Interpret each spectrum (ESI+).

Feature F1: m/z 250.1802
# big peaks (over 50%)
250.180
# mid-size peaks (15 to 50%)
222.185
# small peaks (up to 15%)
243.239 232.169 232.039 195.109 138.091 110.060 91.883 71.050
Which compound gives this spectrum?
Fragment formulas: 232.169 C15H22NO+, 222.185 C14H24NO+, 110.060 C6H8NO+. Ion C15H24NO2+, likely [M+H]+ of C15H23NO2; structure open. Estimated probability 0.85. Retention time: 2397 s.

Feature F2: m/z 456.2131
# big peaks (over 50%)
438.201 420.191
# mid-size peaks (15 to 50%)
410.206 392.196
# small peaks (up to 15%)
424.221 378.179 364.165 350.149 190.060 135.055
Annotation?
Ion C24H30N3O6+, likely [M+H]+ of C24H29N3O6; structure open. Estimated probability 0.84. Retention time: 2397 s.

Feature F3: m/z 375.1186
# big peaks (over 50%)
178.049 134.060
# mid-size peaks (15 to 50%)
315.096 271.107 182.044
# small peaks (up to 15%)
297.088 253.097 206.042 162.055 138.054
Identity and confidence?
Assigned ions: 315.096 C16H15N2O5+, 182.044 C8H8NO4+, 178.049 C9H8NO3+, 134.060 C8H8NO+. Ion C18H19N2O7+, likely [M+H]+ of C18H18N2O7; structure open. Estimated probability 0.78. Retention time: 2397 s.

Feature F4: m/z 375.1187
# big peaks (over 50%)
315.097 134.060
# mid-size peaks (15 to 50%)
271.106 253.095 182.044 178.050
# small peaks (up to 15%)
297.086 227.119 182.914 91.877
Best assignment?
Assigned ions: 315.097 C16H15N2O5+, 178.050 C9H8NO3+, 134.060 C8H8NO+. Ion C18H19N2O7+, likely [M+H]+ of C18H18N2O7; structure open. Estimated probability 0.78. Retention time: 2399 s.

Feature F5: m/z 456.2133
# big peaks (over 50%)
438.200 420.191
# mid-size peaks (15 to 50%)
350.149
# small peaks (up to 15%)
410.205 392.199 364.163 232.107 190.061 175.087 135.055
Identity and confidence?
Ion C24H30N3O6+, likely [M+H]+ of C24H29N3O6; structure open. A better scan would help confirm this. Estimated probability 0.79. Retention time: 2399 s.

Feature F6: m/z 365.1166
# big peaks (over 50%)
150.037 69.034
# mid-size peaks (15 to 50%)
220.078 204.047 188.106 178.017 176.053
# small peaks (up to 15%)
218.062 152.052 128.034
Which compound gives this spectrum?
Fragment formulas: 204.047 C11H10NOS+, 188.106 C12H14NO+, 178.017 C5H8NO4S+, 176.053 C10H10NS+, 150.037 C8H8NS+, 69.034 C4H5O+. Ion formula probably C17H21N2O5S+. Estimated probability 0.63. Retention time: 2399 s.

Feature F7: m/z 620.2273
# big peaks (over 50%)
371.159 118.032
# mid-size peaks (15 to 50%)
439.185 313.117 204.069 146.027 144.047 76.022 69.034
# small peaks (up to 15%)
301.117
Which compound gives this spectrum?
Fragments with one fitting formula: 69.034 C4H5O+. Retention time: 2400 s.

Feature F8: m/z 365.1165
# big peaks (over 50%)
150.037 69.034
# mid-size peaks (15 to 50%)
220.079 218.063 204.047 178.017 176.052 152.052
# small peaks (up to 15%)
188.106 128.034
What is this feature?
Fragment formulas: 220.079 C12H14NOS+, 204.047 C11H10NOS+, 178.017 C5H8NO4S+, 176.052 C10H10NS+, 150.037 C8H8NS+, 69.034 C4H5O+. Ion formula probably C17H21N2O5S+. Estimated probability 0.63. Retention time: 2400 s.

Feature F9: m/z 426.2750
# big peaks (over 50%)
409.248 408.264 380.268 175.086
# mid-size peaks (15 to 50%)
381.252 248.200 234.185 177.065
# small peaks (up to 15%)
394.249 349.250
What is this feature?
Assigned ions: 409.248 C25H33N2O3+, 408.264 C25H34N3O2+, 381.252 C24H33N2O2+, 380.268 C24H34N3O+, 177.065 C9H9N2O2+, 175.086 C10H11N2O+. Ion C25H36N3O3+, likely [M+H]+ of C25H35N3O3; structure open. Estimated probability 0.72. Retention time: 2401 s.

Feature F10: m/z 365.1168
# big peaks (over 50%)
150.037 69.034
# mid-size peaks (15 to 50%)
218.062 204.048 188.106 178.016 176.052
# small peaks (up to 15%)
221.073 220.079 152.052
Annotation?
Fragments: 150.037 C8H8NS+, 69.034 C4H5O+. Ion formula probably C17H21N2O5S+. Estimated probability 0.63. Retention time: 2401 s.

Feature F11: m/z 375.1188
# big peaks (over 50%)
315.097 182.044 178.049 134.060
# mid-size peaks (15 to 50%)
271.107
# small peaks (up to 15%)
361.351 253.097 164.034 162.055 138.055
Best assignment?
Assigned ions: 315.097 C16H15N2O5+, 178.049 C9H8NO3+, 134.060 C8H8NO+. Ion C18H19N2O7+, likely [M+H]+ of C18H18N2O7; structure open. Estimated probability 0.78. Retention time: 2401 s.

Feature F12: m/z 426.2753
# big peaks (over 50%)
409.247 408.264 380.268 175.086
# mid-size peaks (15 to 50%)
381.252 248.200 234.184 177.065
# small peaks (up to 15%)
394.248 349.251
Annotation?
Peaks explained: 409.247 C25H33N2O3+, 408.264 C25H34N3O2+, 380.268 C24H34N3O+, 175.086 C10H11N2O+. Ion C25H36N3O3+, likely [M+H]+ of C25H35N3O3; structure open. Estimated probability 0.72. Retention time: 2402 s.

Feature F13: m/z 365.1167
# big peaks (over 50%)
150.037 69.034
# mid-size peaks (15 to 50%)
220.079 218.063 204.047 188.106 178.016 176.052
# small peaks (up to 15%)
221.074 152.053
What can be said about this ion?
Peaks explained: 150.037 C8H8NS+, 69.034 C4H5O+. Ion formula probably C17H21N2O5S+. Estimated probability 0.63. Retention time: 2402 s.

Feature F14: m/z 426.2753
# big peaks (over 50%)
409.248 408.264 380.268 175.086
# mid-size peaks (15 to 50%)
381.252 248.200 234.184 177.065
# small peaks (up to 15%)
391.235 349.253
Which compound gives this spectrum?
Main product ions: 408.264 C25H34N3O2+, 380.268 C24H34N3O+, 175.086 C10H11N2O+. Ion C25H36N3O3+, likely [M+H]+ of C25H35N3O3; structure open. Estimated probability 0.72. Retention time: 2404 s.

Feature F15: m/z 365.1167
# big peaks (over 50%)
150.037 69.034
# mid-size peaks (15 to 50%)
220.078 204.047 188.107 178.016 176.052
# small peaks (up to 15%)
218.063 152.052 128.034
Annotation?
Assigned ions: 150.037 C8H8NS+, 69.034 C4H5O+. Ion formula probably C17H21N2O5S+. Estimated probability 0.63. Retention time: 2404 s.

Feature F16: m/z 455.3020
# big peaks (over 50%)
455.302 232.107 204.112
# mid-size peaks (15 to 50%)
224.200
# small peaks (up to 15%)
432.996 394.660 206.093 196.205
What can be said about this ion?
Formula candidates: C26H39N4O3+ (85% of fragment height). Retention time: 2404 s.

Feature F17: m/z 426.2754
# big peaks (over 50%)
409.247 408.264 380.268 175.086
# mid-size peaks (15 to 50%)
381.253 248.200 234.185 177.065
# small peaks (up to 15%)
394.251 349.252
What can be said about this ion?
Ion C25H36N3O3+, likely [M+H]+ of C25H35N3O3; structure open. Estimated probability 0.72. Retention time: 2405 s.

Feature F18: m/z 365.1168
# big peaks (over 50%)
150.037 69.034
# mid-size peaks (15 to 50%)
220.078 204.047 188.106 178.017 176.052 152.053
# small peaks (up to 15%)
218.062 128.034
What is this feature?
Fragments: 220.078 C12H14NOS+, 204.047 C11H10NOS+, 178.017 C5H8NO4S+, 176.052 C10H10NS+, 150.037 C8H8NS+, 69.034 C4H5O+. Ion formula probably C17H21N2O5S+. Estimated probability 0.63. Retention time: 2405 s.

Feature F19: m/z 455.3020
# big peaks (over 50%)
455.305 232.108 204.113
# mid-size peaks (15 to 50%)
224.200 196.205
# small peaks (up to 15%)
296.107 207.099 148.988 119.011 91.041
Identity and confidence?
Formula candidates: C26H39N4O3+ (88% of fragment height). Retention time: 2406 s.

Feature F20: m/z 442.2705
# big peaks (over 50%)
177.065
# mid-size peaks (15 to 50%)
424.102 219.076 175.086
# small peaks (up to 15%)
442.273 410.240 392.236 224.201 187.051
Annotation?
Formula candidates: C25H36N3O4+ (88% of fragment height). Retention time: 2406 s.

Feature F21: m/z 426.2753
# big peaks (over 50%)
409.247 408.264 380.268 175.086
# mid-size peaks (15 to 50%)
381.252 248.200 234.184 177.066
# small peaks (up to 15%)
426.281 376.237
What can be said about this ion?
Assigned ions: 409.247 C25H33N2O3+, 408.264 C25H34N3O2+, 380.268 C24H34N3O+, 175.086 C10H11N2O+. Ion C25H36N3O3+, likely [M+H]+ of C25H35N3O3; structure open. Estimated probability 0.72. Retention time: 2406 s.

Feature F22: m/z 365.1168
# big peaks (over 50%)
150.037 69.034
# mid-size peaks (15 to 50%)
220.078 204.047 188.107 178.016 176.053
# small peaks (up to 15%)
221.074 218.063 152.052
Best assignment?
Ion formula probably C17H21N2O5S+. Estimated probability 0.63. Retention time: 2406 s.

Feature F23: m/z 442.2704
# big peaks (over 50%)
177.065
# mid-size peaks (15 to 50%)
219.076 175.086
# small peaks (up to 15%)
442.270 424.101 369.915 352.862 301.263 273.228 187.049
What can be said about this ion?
Ion formula probably C25H36N3O4+. This ion alone may not settle the call. Estimated probability 0.57. Retention time: 2407 s.

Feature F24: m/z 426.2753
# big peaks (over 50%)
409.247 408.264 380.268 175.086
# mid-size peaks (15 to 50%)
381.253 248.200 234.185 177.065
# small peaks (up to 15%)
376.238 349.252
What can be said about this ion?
Fragment formulas: 408.264 C25H34N3O2+, 380.268 C24H34N3O+. Ion C25H36N3O3+, likely [M+H]+ of C25H35N3O3; structure open. Estimated probability 0.72. Retention time: 2408 s.

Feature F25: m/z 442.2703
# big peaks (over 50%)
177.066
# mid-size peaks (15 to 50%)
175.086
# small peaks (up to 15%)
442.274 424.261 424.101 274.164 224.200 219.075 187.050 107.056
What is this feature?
Ion formula probably C25H36N3O4+. This ion alone may not settle the call. Estimated probability 0.68. Retention time: 2408 s.

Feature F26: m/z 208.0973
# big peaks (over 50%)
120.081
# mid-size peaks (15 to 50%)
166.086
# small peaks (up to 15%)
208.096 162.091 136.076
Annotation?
Fragments: 166.086 C9H12NO2+, 120.081 C8H10N+. Tentatively N-acetylphenylalanine, CC(=O)NC(Cc1ccccc1)C(=O)O (C11H13NO3, [M+H]+). Likely class: Carboxylic acids and derivatives. Estimated probability 0.61. Retention time: 2409 s.
Chance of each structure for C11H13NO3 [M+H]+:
N-acetylphenylalanine, CC(=O)NC(Cc1ccccc1)C(=O)O 61%
something else 39%

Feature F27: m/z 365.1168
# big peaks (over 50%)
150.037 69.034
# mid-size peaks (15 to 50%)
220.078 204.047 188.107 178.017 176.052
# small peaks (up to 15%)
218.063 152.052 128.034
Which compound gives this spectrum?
Ion formula probably C17H21N2O5S+. Estimated probability 0.63. Retention time: 2409 s.

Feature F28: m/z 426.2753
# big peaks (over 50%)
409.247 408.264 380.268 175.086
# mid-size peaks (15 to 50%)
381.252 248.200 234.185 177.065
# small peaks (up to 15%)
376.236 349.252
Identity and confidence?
Fragment formulas: 408.264 C25H34N3O2+, 380.268 C24H34N3O+. Ion C25H36N3O3+, likely [M+H]+ of C25H35N3O3; structure open. Estimated probability 0.72. Retention time: 2409 s.

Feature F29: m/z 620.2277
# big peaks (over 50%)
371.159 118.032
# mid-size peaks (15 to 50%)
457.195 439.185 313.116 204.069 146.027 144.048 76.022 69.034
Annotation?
Fragments with one fitting formula: 69.034 C4H5O+. Retention time: 2409 s.

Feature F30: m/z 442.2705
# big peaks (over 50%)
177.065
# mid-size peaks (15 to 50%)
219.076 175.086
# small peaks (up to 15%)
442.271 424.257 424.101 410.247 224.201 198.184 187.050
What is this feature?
Ion formula probably C25H36N3O4+. This ion alone may not settle the call. Estimated probability 0.52. Retention time: 2410 s.

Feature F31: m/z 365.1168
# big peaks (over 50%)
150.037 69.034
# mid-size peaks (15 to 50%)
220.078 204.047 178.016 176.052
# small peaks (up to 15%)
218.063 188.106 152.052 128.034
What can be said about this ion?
Main product ions: 176.052 C10H10NS+, 150.037 C8H8NS+, 69.034 C4H5O+. Ion formula probably C17H21N2O5S+. Estimated probability 0.63. Retention time: 2410 s.

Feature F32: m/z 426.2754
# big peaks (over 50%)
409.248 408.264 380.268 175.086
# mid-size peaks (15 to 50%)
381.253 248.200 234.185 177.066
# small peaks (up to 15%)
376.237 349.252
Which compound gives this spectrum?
Main product ions: 409.248 C25H33N2O3+, 408.264 C25H34N3O2+, 381.253 C24H33N2O2+, 380.268 C24H34N3O+, 177.066 C9H9N2O2+, 175.086 C10H11N2O+. Ion C25H36N3O3+, likely [M+H]+ of C25H35N3O3; structure open. Estimated probability 0.72. Retention time: 2411 s.

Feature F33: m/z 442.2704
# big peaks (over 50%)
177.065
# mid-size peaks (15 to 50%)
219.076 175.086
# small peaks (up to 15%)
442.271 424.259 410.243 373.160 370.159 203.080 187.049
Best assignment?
Ion formula probably C25H36N3O4+. This ion alone may not settle the call. Estimated probability 0.66. Retention time: 2411 s.

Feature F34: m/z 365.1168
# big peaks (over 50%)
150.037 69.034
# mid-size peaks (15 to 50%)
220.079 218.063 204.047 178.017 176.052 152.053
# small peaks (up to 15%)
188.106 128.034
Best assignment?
Main product ions: 150.037 C8H8NS+, 69.034 C4H5O+. Ion formula probably C17H21N2O5S+. Estimated probability 0.63. Retention time: 2412 s.

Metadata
Sample origin: Streptomyces coelicolor
Acquired on: Diones UltiMate 3000
Preparation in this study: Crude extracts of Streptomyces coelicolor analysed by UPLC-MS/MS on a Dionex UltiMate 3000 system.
Study: Streptomyces data August 2019
Repository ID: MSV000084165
